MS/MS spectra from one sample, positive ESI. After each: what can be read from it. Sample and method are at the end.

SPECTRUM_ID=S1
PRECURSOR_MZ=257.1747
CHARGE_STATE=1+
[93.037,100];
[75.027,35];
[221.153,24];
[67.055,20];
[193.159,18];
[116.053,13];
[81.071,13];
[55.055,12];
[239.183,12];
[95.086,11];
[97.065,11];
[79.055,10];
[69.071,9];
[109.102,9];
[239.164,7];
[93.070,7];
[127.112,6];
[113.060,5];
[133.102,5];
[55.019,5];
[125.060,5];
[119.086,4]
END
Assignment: Best ion formula, uncertain: C14H25O4+. This spectrum alone may not be enough to confirm it. Much of the strong signal is not assigned to this ion. Retention time: 352 s.

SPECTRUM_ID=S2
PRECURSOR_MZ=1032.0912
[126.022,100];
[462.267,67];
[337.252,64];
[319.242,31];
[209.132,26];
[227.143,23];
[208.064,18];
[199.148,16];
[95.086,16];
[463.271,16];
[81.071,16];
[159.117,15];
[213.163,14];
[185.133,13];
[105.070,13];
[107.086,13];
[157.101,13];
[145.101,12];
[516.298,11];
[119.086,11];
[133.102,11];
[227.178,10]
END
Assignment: Fragments with one fitting formula: 157.101 C12H13+, 145.101 C11H13+, 133.102 C10H13+, 119.086 C9H11+, 107.086 C8H11+, 105.070 C8H9+, 95.086 C7H11+, 81.071 C6H9+. No formula scored well. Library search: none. Retention time: 370 s.

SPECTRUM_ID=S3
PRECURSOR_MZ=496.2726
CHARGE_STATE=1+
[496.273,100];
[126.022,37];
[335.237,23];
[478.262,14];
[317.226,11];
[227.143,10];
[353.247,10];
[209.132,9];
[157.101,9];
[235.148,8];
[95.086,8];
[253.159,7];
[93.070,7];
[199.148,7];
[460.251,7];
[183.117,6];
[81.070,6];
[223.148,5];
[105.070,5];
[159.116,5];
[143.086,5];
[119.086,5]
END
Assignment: Tentatively 7-oxo-taurodeoxycholate, CC(CCC(=O)NCCS(=O)(=O)O)C1CCC2C3C(=O)CC4CC(O)CCC4(C)C3CC(O)C12C or a related isomer (C26H43NO7S, [M+H-H2O]+). Class: Steroids and steroid derivatives. Estimated probability 0.52. Retention time: 349 s.
Peaks:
  81.070 = C6H9+
  93.070 = C7H9+
  95.086 = C7H11+
  105.070 = C8H9+
  119.086 = C9H11+
  126.022 = C2H8NO3S+
  143.086 = C11H11+
  157.101 = C12H13+
  159.116 = C12H15+
  183.117 = C14H15+
  199.148 = C15H19+
  223.148 = C17H19+
  227.143 = C16H19O+
  235.148 = C18H19+
  253.159 = C18H21O+
  496.273 = precursor
Possible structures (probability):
  7-oxo-taurodeoxycholate, CC(CCC(=O)NCCS(=O)(=O)O)C1CCC2C3C(=O)CC4CC(O)CCC4(C)C3CC(O)C12C as [M+H-H2O]+, p=28%
  CC(CCC(=O)NCCS(=O)(=O)O)C1CCC2C3=CCC4CC(O)CCC4(C)C3CC(=O)C21C as [M+H]+ (in silico), p=9%
  not listed, p=63%

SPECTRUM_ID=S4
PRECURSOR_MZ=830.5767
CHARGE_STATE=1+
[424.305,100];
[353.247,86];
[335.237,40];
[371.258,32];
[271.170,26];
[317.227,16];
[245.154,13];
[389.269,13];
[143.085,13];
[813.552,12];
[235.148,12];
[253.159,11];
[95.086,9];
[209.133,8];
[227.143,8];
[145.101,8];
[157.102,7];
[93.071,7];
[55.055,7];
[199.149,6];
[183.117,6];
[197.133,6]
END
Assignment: [2M+NH4]+ of C24H38O5; best candidate, uncertain: 7-Ketodeoxycholic acid, CC(CCC(=O)O)C1CCC2C3C(=O)CC4CC(O)CCC4(C)C3CC(O)C12C. Class: Steroids and steroid derivatives. Another ion of the same compound would help confirm this. Estimated probability 0.67. Retention time: 399 s.
Peaks:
  55.055 = C4H7+
  93.071 = C7H9+
  95.086 = C7H11+
  143.085 = C11H11+
  145.101 = C11H13+
  157.102 = C12H13+
  183.117 = C14H15+
  197.133 = C15H17+
  199.149 = C15H19+
  209.133 = C16H17+
  227.143 = C16H19O+
  245.154 = C16H21O2+
  253.159 = C18H21O+
  271.170 = C18H23O2+
  317.227 = C24H29+
  371.258 = C24H35O3+
  389.269 = C24H37O4+
  813.552 = C48H77O10+

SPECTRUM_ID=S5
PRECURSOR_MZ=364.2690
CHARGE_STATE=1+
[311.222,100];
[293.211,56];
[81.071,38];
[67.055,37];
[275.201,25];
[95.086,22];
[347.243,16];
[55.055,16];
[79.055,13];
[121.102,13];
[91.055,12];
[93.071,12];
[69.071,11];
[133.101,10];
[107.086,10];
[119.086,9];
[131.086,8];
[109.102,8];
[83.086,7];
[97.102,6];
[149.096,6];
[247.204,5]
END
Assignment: Likely formula C18H34O6 ([M+NH4]+, ion C18H38NO6+). Class: Fatty Acyls. Estimated probability 0.98. Retention time: 368 s.
Peaks:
  55.055 = C4H7+
  67.055 = C5H7+
  69.071 = C5H9+
  79.055 = C6H7+
  81.071 = C6H9+
  83.086 = C6H11+
  91.055 = C7H7+
  93.071 = C7H9+
  95.086 = C7H11+
  97.102 = C7H13+
  107.086 = C8H11+
  109.102 = C8H13+
  119.086 = C9H11+
  121.102 = C9H13+
  131.086 = C10H11+
  133.101 = C10H13+
  149.096 = C10H13O+
  275.201 = C18H27O2+
  293.211 = C18H29O3+
  347.243 = C18H35O6+
Possible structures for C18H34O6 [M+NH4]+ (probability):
  Phloionic acid, O=C(O)CCCCCCCC(O)C(O)CCCCCCCC(=O)O, p=46%
  not listed, p=54%

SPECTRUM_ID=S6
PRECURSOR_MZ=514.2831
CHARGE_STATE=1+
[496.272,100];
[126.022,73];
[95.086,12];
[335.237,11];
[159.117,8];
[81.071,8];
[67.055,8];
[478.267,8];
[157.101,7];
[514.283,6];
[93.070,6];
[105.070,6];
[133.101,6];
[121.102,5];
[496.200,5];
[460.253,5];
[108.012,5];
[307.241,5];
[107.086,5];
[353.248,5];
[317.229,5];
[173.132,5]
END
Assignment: Likely formula C26H43NO7S ([M+H]+, ion C26H44NO7S+). Retention time: 358 s.

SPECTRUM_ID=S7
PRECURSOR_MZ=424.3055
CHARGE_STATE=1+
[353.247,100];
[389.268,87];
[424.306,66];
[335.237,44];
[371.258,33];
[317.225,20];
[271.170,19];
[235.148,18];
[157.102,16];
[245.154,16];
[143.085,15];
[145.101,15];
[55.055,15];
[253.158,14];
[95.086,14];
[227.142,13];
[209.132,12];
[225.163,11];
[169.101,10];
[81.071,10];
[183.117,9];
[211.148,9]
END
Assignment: The ion is C24H42NO5+. Another ion of the same compound would help confirm this. Retention time: 398 s.

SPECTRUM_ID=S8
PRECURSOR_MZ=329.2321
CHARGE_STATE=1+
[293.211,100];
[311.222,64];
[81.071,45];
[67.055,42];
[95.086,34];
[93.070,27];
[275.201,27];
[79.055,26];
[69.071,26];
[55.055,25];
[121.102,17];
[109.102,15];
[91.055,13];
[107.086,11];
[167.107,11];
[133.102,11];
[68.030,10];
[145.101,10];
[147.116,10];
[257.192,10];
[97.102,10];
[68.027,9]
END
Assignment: The ion is C18H33O5+. Class: Fatty Acyls. Estimated probability 1.00. Retention time: 368 s.
Peaks:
  55.055 = C4H7+
  67.055 = C5H7+
  69.071 = C5H9+
  79.055 = C6H7+
  81.071 = C6H9+
  91.055 = C7H7+
  93.070 = C7H9+
  95.086 = C7H11+
  97.102 = C7H13+
  107.086 = C8H11+
  109.102 = C8H13+
  121.102 = C9H13+
  133.102 = C10H13+
  145.101 = C11H13+
  167.107 = C10H15O2+
  257.192 = C18H25O+
  275.201 = C18H27O2+

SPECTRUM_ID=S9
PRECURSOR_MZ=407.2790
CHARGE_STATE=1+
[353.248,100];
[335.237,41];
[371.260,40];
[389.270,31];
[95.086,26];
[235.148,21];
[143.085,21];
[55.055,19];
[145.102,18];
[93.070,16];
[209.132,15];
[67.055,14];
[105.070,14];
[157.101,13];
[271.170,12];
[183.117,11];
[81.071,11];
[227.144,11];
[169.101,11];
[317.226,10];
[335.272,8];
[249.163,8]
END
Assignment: Likely 7-Ketodeoxycholic acid, CC(CCC(=O)O)C1CCC2C3C(=O)CC4CC(O)CCC4(C)C3CC(O)C12C (C24H38O5, [M+H]+). Class: Steroids and steroid derivatives. Estimated probability 0.73. Retention time: 398 s.
Peaks:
  55.055 = C4H7+
  67.055 = C5H7+
  81.071 = C6H9+
  93.070 = C7H9+
  95.086 = C7H11+
  105.070 = C8H9+
  143.085 = C11H11+
  145.102 = C11H13+
  157.101 = C12H13+
  183.117 = C14H15+
  209.132 = C16H17+
  353.248 = C24H33O2+
  371.260 = C24H35O3+
  389.270 = C24H37O4+
Possible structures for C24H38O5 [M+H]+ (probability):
  7-Ketodeoxycholic acid, CC(CCC(=O)O)C1CCC2C3C(=O)CC4CC(O)CCC4(C)C3CC(O)C12C, p=73%
  3alpha,12beta-Dihydroxy-11-oxo-5beta-cholan-24-oic Acid, CC(CCC(=O)O)C1CCC2C3CCC4CC(O)CCC4(C)C3C(=O)C(O)C12C, p=4%
  CC(CCC(=O)O)C1CCC2C3C(=O)CC4CC(O)CCC4(C)C3C(O)CC12C, p=4%
  CC(CCC=O)C1CCC2C3C(=O)C(O)C4CC(O)CCC4(C)C3CC(O)C12C, p=4%
  not listed, p=15%

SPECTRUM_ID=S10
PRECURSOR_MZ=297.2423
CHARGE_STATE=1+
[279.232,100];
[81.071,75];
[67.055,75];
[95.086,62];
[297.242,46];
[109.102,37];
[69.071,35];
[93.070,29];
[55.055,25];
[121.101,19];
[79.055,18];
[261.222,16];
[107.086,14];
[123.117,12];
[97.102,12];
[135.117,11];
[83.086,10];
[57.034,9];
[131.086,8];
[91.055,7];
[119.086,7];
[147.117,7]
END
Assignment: The ion is C18H33O3+. Estimated probability 1.00. Retention time: 375 s.
Peaks:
  55.055 = C4H7+
  57.034 = C3H5O+
  67.055 = C5H7+
  69.071 = C5H9+
  79.055 = C6H7+
  81.071 = C6H9+
  83.086 = C6H11+
  91.055 = C7H7+
  93.070 = C7H9+
  95.086 = C7H11+
  97.102 = C7H13+
  107.086 = C8H11+
  109.102 = C8H13+
  119.086 = C9H11+
  121.101 = C9H13+
  123.117 = C9H15+
  131.086 = C10H11+
  135.117 = C10H15+
  147.117 = C11H15+
  261.222 = C18H29O+
  297.242 = precursor

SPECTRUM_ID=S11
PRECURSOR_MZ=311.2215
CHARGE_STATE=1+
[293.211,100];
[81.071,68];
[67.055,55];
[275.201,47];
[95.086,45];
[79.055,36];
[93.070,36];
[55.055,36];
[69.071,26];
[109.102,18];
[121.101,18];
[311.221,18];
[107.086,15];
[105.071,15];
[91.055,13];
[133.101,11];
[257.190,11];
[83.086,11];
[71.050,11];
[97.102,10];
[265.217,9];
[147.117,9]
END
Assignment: The ion is C18H31O4+. Class: Fatty Acyls. Estimated probability 1.00. Retention time: 369 s.
Peaks:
  55.055 = C4H7+
  67.055 = C5H7+
  69.071 = C5H9+
  71.050 = C4H7O+
  79.055 = C6H7+
  81.071 = C6H9+
  83.086 = C6H11+
  91.055 = C7H7+
  93.070 = C7H9+
  95.086 = C7H11+
  97.102 = C7H13+
  105.071 = C8H9+
  107.086 = C8H11+
  109.102 = C8H13+
  121.101 = C9H13+
  133.101 = C10H13+
  147.117 = C11H15+
  265.217 = C17H29O2+
  275.201 = C18H27O2+
  311.221 = precursor

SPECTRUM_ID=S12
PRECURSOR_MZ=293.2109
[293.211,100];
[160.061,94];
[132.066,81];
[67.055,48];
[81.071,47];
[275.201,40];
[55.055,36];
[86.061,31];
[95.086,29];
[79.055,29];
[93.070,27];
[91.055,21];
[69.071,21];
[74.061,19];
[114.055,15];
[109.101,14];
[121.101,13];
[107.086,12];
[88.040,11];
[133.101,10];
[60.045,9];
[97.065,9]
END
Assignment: The ion is C18H29O3+. Another ion of the same compound would help confirm this. Estimated probability 0.98. Retention time: 369 s.
Peaks:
  55.055 = C4H7+
  67.055 = C5H7+
  69.071 = C5H9+
  79.055 = C6H7+
  81.071 = C6H9+
  91.055 = C7H7+
  93.070 = C7H9+
  95.086 = C7H11+
  97.065 = C6H9O+
  107.086 = C8H11+
  109.101 = C8H13+
  121.101 = C9H13+
  133.101 = C10H13+
  275.201 = C18H27O2+
  293.211 = precursor

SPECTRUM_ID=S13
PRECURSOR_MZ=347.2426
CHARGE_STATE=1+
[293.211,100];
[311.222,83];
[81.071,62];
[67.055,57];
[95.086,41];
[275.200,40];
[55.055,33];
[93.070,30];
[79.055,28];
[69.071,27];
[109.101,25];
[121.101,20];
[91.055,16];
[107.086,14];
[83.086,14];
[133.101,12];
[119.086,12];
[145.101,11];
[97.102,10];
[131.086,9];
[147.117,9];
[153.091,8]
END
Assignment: The ion is C18H35O6+. Estimated probability 1.00. Retention time: 367 s.
Peaks:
  55.055 = C4H7+
  67.055 = C5H7+
  69.071 = C5H9+
  79.055 = C6H7+
  81.071 = C6H9+
  83.086 = C6H11+
  91.055 = C7H7+
  93.070 = C7H9+
  95.086 = C7H11+
  97.102 = C7H13+
  107.086 = C8H11+
  109.101 = C8H13+
  119.086 = C9H11+
  121.101 = C9H13+
  131.086 = C10H11+
  133.101 = C10H13+
  145.101 = C11H13+
  147.117 = C11H15+
  153.091 = C9H13O2+

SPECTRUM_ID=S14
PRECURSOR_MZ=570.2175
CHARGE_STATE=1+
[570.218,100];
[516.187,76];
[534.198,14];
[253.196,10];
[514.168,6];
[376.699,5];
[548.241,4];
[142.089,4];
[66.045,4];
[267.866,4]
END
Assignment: Precursor loses 2 H2O to 534.198, 3 H2O to 516.187. Ranked ion formulas (unconfirmed): C26H36NO13+ (score 0.55, explains 64%). Under C26H36NO13+: peaks explained: 534.198 C26H32NO11+, 516.187 C26H30NO10+, 253.196 C19H25+. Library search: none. Retention time: 371 s.

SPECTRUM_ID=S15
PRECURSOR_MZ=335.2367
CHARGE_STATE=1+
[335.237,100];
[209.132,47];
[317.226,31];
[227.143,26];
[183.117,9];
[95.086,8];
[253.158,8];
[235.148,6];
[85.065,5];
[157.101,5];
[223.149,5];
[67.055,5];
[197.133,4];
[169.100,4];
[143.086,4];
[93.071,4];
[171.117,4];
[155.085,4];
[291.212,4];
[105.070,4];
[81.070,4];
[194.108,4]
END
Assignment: Best ion formula, uncertain: C24H31O+. May be an in-source fragment. Estimated probability 0.85. Retention time: 399 s.
Peaks:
  67.055 = C5H7+
  81.070 = C6H9+
  85.065 = C5H9O+
  93.071 = C7H9+
  95.086 = C7H11+
  105.070 = C8H9+
  143.086 = C11H11+
  155.085 = C12H11+
  157.101 = C12H13+
  171.117 = C13H15+
  183.117 = C14H15+
  197.133 = C15H17+
  209.132 = C16H17+
  223.149 = C17H19+
  235.148 = C18H19+
  291.212 = C22H27+
  335.237 = precursor

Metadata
Species: Mus musculus
Mass spectrometer: Q Exactive
Preparation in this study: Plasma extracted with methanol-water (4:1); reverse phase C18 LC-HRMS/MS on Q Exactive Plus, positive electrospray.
Run details: health: healthy; method: C18 positive, Q Exactive Plus; extract: methanol-water (4:1); material: blood plasma; treatment: control diet; strain: C57Bl/6j
Dataset: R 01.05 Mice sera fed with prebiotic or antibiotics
